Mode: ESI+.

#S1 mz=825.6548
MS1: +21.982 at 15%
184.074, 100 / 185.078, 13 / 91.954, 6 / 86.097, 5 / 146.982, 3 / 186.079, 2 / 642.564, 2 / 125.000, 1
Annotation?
Probably PC O-40:4, C48H90NO7P, as [M+H]+. The selected precursor is its M+1 isotope peak. RT = 13.3 min CE 27.5.

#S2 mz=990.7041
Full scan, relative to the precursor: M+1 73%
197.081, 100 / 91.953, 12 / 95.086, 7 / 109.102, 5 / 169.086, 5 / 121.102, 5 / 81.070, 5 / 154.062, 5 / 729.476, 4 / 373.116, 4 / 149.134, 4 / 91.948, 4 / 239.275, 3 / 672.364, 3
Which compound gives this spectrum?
Best ion formula, uncertain: C60H96NO10+. RT = 13.3 min CE 27.5.
Peak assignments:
- 81.070 C6H9+
- 95.086 C7H11+
- 109.102 C8H13+
- 121.102 C9H13+
- 169.086 C9H13O3+
- 197.081 C10H13O4+
Ranked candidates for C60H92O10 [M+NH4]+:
- COc1c(O)c(C)c(CC=C(C)CCC=C(C)CCC=C(C)CCC=C(C)CCC=C(C)CCC=C(C)CCC=C(C)CCC=C(C)CCC=C(C)C)c(OC2OC(C(=O)O)C(O)C(O)C2O)c1OC (in silico) 0.14
- COc1c(O)c(CC=C(C)CCC=C(C)CCC=C(C)CCC=C(C)CCC=C(C)CCC=C(C)CCC=C(C)CCC=C(C)CCC=C(C)C)c(C)c(OC2OC(C(=O)O)C(O)C(O)C2O)c1OC (in silico) 0.03
- other 0.83

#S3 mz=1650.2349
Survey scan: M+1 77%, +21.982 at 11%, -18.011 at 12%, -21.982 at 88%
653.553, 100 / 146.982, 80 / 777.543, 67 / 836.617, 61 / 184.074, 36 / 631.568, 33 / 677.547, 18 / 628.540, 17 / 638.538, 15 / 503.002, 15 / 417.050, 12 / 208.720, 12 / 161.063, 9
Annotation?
Composition C92H176N2NaO16P2+; not identified further. This ion alone may not settle the call. Some main peaks are unassigned, so the spectrum may be mixed. RT = 13.2 min CE 27.5.

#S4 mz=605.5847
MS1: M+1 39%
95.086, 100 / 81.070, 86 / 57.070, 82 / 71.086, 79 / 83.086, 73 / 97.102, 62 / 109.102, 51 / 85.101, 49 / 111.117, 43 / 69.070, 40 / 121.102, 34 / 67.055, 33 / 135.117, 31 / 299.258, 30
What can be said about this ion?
Candidate ion formulas, none certain: C40H77O3+ 0.60. If C40H77O3+: main product ions: 299.258 C18H35O3+, 135.117 C10H15+, 121.102 C9H13+, 111.117 C8H15+, 109.102 C8H13+, 97.102 C7H13+, 95.086 C7H11+, 85.101 C6H13+, 83.086 C6H11+, 81.070 C6H9+, 71.086 C5H11+, 69.070 C5H9+, 67.055 C5H7+, 57.070 C4H9+. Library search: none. RT = 13.4 min CE 27.5.

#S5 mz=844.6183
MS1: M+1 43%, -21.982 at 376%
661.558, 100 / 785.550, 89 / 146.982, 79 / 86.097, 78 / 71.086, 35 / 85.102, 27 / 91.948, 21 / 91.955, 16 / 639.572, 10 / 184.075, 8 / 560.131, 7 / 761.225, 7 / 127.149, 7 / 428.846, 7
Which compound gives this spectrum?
Ion C48H88NNaO7P+, likely [M+Na]+ of C48H88NO7P; structure open. RT = 13.3 min CE 27.5.
Peak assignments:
- 71.086 C5H11+
- 85.102 C6H13+
- 86.097 C5H12N+
- 127.149 C9H19+
- 146.982 C2H5NaO4P+
- 785.550 C45H79NaO7P+ (C3H9N lost)

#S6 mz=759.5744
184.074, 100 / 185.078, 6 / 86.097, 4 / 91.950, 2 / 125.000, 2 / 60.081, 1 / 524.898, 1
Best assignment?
Probably PC 34:2, C42H80NO8P, as [M+H]+. The selected precursor is its M+1 isotope peak. The spectrum may be mixed. RT = 13.2 min CE 27.5.

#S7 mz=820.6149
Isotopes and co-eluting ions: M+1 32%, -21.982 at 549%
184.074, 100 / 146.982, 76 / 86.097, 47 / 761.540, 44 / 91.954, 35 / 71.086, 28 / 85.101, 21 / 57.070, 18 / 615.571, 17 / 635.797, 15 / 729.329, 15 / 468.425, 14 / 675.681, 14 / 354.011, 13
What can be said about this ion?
Best ion formula, uncertain: C46H88NNaO7P+. Class: Glycerophospholipids. RT = 13.2 min CE 27.5.
Peak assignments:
- 57.070 C4H9+
- 71.086 C5H11+
- 85.101 C6H13+
- 86.097 C5H12N+
- 146.982 C2H5NaO4P+
- 468.425 C32H54NO+

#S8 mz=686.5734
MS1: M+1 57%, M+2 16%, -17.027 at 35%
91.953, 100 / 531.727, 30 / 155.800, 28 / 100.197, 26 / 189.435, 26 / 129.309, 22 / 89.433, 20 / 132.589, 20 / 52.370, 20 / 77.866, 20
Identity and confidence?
Best ion formula, uncertain: C43H76NO5+. This ion alone may not settle the call. Some main peaks are unassigned, so the spectrum may be mixed. RT = 13.3 min CE 27.5.

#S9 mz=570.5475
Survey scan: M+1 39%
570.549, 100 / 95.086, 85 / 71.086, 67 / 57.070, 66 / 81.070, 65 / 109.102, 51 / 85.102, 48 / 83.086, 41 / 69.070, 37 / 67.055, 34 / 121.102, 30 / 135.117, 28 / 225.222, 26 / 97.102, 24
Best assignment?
Candidate ion formulas, none certain: C35H72NO4+ 0.63. If C35H72NO4+: main product ions: 225.222 C15H29O+, 135.117 C10H15+, 121.102 C9H13+, 109.102 C8H13+, 97.102 C7H13+, 95.086 C7H11+, 85.102 C6H13+, 83.086 C6H11+, 81.070 C6H9+, 71.086 C5H11+, 69.070 C5H9+, 67.055 C5H7+, 57.070 C4H9+. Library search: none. RT = 13.4 min CE 27.5.

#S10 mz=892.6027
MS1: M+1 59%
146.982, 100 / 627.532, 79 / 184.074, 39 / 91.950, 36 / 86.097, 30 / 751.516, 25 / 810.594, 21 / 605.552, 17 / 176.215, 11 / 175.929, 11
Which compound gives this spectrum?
Best ion formula, uncertain: C48H88NNaO10P+. This ion alone may not settle the call. RT = 13.3 min CE 27.5.
Peak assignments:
- 86.097 C5H12N+
- 146.982 C2H5NaO4P+

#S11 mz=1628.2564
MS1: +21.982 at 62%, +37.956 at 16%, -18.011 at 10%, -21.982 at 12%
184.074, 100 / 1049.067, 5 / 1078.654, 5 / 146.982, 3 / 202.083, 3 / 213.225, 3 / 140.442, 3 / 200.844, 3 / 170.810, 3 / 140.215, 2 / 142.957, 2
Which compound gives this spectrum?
Probably PC 38:2, C46H88NO8P, as [2M+H]+. This ion alone may not settle the call. RT = 13.3 min CE 27.5.
Peak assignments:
- 184.074 C5H15NO4P+

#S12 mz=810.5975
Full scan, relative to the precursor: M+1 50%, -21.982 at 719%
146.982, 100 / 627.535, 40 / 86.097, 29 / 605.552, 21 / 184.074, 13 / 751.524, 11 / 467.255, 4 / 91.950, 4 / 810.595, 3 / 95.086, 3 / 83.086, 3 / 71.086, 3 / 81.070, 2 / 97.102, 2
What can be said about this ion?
Probably PC 36:1, C44H86NO8P, as [M+Na]+. This ion alone may not settle the call. RT = 13.2 min CE 27.5.
Peak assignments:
- 86.097 C5H12N+
- 146.982 C2H5NaO4P+
- 467.255 C23H41NaO6P+
- 751.524 C41H77NaO8P+ (C3H9N lost)
- 810.595 precursor

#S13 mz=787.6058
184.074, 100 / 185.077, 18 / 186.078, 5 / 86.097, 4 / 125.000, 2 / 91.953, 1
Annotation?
Composition C44H85NO8P+; not identified further. Class: Glycerophospholipids. The selected precursor is its M+1 isotope peak. The spectrum may be mixed. RT = 13.3 min CE 27.5.

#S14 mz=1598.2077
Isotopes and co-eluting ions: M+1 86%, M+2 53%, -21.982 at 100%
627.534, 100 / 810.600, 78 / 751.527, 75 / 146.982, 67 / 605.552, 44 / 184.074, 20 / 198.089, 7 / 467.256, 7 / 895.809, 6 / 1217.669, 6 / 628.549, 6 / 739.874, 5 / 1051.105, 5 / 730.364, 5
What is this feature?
Composition C88H172N2NaO16P2+; not identified further. This ion alone may not settle the call. Some main peaks are unassigned, so the spectrum may be mixed. RT = 13.2 min CE 27.5.

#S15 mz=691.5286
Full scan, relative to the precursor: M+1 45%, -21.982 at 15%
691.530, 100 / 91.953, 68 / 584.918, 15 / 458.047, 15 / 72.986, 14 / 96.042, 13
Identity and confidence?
Likely inorganic or metal-containing ion. RT = 13.3 min CE 27.5.

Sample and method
Organism: Mus musculus
Mass spectrometer: Thermo Q Exactive Orbitrap
Material: blood plasma
Treatment: dimethyl fumarate
Medium: linoleic acid-enriched diet
Sample: sample source: Plasma; diet: LA; chromatography: Reversed phase; Thermo Acclaim C30 (150 x 2.1mm,3um)
Study: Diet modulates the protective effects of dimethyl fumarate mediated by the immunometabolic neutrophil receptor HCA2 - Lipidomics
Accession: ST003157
